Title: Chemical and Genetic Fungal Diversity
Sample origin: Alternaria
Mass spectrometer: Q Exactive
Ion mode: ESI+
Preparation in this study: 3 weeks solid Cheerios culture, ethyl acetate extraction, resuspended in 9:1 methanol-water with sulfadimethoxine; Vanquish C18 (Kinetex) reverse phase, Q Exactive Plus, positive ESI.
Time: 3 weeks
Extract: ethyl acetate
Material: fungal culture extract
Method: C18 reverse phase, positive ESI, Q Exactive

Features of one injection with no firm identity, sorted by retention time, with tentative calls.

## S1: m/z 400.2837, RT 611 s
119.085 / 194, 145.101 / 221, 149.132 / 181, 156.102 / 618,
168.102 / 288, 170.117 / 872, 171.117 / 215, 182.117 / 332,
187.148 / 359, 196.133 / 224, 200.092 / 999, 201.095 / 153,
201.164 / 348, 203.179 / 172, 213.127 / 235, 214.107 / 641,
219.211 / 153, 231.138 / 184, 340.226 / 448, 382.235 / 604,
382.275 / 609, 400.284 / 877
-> Ion C25H38NO3+, likely [M+H]+ of C25H37NO3; structure open. (p = 0.76).
Peak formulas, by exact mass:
  m/z 400.284 C25H38NO3+ precursor
  m/z 382.275 C25H36NO2+ (loss of H2O)
  m/z 340.226 C22H30NO2+ (loss of C3H8O)
  m/z 231.138 C15H19O2+
  m/z 219.211 C16H27+
  m/z 213.127 C15H17O+
  m/z 203.179 C15H23+
  m/z 201.164 C15H21+
  m/z 196.133 C11H18NO2+
  m/z 187.148 C14H19+
  m/z 182.117 C10H16NO2+
  m/z 171.117 C13H15+
  m/z 170.117 C9H16NO2+
  m/z 168.102 C9H14NO2+
  m/z 156.102 C8H14NO2+
  m/z 149.132 C11H17+
  m/z 145.101 C11H13+
  m/z 119.085 C9H11+
Possible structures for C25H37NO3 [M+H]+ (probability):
  Trichobotrysin D, CC=C(C)C1C(C)=CC2CCCC(C)C2C1C(O)=C1C(=O)C(C(C)C)N(C)C1=O 0.18
  not listed 0.82

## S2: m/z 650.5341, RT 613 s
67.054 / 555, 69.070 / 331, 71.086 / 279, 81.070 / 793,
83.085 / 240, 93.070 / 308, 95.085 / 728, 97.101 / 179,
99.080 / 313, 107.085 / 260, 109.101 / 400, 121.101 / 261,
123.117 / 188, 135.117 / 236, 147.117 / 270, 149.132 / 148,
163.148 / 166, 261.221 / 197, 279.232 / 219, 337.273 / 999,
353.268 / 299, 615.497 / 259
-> Tentative composition C39H72NO6+.
Peak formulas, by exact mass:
  m/z 615.497 C39H67O5+ (loss of H2O + NH3)
  m/z 353.268 C21H37O4+
  m/z 337.273 C21H37O3+
  m/z 279.232 C18H31O2+
  m/z 261.221 C18H29O+
  m/z 163.148 C12H19+
  m/z 149.132 C11H17+
  m/z 147.117 C11H15+
  m/z 135.117 C10H15+
  m/z 123.117 C9H15+
  m/z 109.101 C8H13+
  m/z 107.085 C8H11+
  m/z 99.080 C6H11O+
  m/z 97.101 C7H13+
  m/z 95.085 C7H11+
  m/z 93.070 C7H9+
  m/z 83.085 C6H11+
  m/z 81.070 C6H9+
  m/z 71.086 C5H11+
  m/z 69.070 C5H9+
  m/z 67.054 C5H7+

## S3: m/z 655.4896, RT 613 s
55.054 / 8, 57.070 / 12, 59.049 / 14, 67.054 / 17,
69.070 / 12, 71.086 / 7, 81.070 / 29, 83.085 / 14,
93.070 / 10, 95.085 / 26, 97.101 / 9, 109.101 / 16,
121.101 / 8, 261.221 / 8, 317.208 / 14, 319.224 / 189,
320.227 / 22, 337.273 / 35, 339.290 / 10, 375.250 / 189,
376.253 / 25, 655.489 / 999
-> Tentative composition C39H68NaO6+.
Peak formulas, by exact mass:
  m/z 655.489 C39H68NaO6+ precursor
  m/z 375.250 C21H36NaO4+
  m/z 339.290 C21H39O3+
  m/z 337.273 C21H37O3+
  m/z 319.224 C18H32NaO3+
  m/z 317.208 C18H30NaO3+
  m/z 261.221 C18H29O+
  m/z 109.101 C8H13+
  m/z 97.101 C7H13+
  m/z 95.085 C7H11+
  m/z 93.070 C7H9+
  m/z 83.085 C6H11+
  m/z 81.070 C6H9+
  m/z 69.070 C5H9+
  m/z 67.054 C5H7+
  m/z 59.049 C3H7O+
  m/z 57.070 C4H9+
  m/z 55.054 C4H7+

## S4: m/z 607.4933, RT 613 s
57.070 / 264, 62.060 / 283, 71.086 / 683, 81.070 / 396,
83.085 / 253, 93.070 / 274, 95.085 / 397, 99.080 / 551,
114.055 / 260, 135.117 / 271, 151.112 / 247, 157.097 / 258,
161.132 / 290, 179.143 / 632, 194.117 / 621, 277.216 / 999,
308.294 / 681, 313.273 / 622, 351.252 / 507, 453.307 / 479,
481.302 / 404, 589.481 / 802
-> Tentative composition C37H67O6+.
Peak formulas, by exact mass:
  m/z 589.481 C37H65O5+ (loss of H2O)
  m/z 351.252 C21H35O4+
  m/z 313.273 C19H37O3+
  m/z 277.216 C18H29O2+
  m/z 179.143 C12H19O+
  m/z 161.132 C12H17+
  m/z 151.112 C10H15O+
  m/z 135.117 C10H15+
  m/z 99.080 C6H11O+
  m/z 95.085 C7H11+
  m/z 93.070 C7H9+
  m/z 83.085 C6H11+
  m/z 81.070 C6H9+
  m/z 71.086 C5H11+
  m/z 57.070 C4H9+

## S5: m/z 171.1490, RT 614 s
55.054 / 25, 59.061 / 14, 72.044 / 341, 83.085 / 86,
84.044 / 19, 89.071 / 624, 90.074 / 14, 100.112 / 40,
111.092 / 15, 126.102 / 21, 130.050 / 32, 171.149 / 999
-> Ion C9H19N2O+, likely [M+H]+ of C9H18N2O; structure open. (p = 0.89).
Peak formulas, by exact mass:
  m/z 171.149 C9H19N2O+ precursor
  m/z 100.112 C6H14N+ (loss of C3H5NO)
  m/z 89.071 C3H9N2O+ (loss of C6H10)
  m/z 83.085 C6H11+ (loss of C3H8N2O)
  m/z 72.044 C3H6NO+ (loss of C6H13N)
  m/z 55.054 C4H7+
Possible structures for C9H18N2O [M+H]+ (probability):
  3-Cyclohexyl-1,1-dimethylurea, CN(C)C(=O)NC1CCCCC1 0.27
  not listed 0.73

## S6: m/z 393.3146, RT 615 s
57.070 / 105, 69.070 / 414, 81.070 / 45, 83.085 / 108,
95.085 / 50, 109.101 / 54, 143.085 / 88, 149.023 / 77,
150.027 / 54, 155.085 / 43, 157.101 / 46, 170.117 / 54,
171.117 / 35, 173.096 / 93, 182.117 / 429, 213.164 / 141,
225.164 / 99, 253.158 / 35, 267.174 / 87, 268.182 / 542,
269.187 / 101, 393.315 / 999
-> Composition C28H41O+; not identified further. Likely class: Steroids and steroid derivatives. A better scan would help confirm this. (p = 0.94).
Peak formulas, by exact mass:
  m/z 393.315 C28H41O+ precursor
  m/z 268.182 C19H24O+•
  m/z 267.174 C19H23O+
  m/z 253.158 C18H21O+
  m/z 225.164 C17H21+
  m/z 213.164 C16H21+
  m/z 173.096 C12H13O+
  m/z 171.117 C13H15+
  m/z 157.101 C12H13+
  m/z 155.085 C12H11+
  m/z 143.085 C11H11+
  m/z 109.101 C8H13+
  m/z 95.085 C7H11+
  m/z 83.085 C6H11+
  m/z 81.070 C6H9+
  m/z 69.070 C5H9+
  m/z 57.070 C4H9+

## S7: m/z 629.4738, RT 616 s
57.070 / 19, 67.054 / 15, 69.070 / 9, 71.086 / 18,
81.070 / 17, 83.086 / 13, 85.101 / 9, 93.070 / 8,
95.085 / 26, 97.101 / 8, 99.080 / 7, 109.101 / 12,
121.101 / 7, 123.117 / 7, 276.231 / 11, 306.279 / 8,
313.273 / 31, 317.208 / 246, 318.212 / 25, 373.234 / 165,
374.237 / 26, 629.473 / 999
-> Tentative composition C37H66NaO6+.
Peak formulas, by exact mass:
  m/z 629.473 C37H66NaO6+ precursor
  m/z 373.234 C21H34NaO4+
  m/z 317.208 C18H30NaO3+
  m/z 313.273 C19H37O3+
  m/z 109.101 C8H13+
  m/z 95.085 C7H11+
  m/z 83.086 C6H11+
  m/z 81.070 C6H9+
  m/z 71.086 C5H11+
  m/z 67.054 C5H7+
  m/z 57.070 C4H9+

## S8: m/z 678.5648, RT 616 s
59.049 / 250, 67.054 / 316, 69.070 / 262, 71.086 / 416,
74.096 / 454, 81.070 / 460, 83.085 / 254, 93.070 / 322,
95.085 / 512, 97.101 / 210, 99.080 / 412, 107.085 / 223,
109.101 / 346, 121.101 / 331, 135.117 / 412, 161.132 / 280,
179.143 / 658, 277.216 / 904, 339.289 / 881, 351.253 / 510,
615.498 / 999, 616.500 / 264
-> Tentative composition C41H76NO6+. (p = 0.81).
Peak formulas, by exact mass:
  m/z 615.498 C39H67O5+ (loss of C2H9NO)
  m/z 351.253 C21H35O4+
  m/z 339.289 C21H39O3+
  m/z 277.216 C18H29O2+
  m/z 179.143 C12H19O+
  m/z 161.132 C12H17+
  m/z 135.117 C10H15+
  m/z 109.101 C8H13+
  m/z 107.085 C8H11+
  m/z 99.080 C6H11O+
  m/z 97.101 C7H13+
  m/z 95.085 C7H11+
  m/z 93.070 C7H9+
  m/z 83.085 C6H11+
  m/z 81.070 C6H9+
  m/z 71.086 C5H11+
  m/z 69.070 C5H9+
  m/z 67.054 C5H7+
  m/z 59.049 C3H7O+
